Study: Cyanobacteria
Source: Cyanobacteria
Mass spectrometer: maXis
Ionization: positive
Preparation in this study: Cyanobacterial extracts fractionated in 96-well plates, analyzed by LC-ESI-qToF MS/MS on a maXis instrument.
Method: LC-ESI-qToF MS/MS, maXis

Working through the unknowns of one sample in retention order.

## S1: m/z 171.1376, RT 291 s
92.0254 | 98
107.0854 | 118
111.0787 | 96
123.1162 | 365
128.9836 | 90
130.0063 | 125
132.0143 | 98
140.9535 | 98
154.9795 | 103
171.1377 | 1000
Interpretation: Tentative composition C10H19O2+.

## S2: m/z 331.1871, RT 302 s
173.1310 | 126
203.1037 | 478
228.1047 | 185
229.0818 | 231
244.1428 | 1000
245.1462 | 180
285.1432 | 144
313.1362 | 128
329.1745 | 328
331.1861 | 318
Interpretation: Tentative composition C18H28NaO4+. A better scan would help confirm this. Confidence 0.51.
Peak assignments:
- 203.1037 C11H16NaO2+
- 229.0818 C12H14NaO3+
- 285.1432 C16H22NaO3+ loss of C2H6O
- 331.1861 C18H28NaO4+ precursor

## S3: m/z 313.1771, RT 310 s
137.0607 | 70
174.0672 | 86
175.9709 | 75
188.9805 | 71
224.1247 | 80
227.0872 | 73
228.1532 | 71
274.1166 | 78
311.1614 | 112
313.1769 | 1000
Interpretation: Tentative composition C18H26NaO3+. This ion alone may not settle the call.
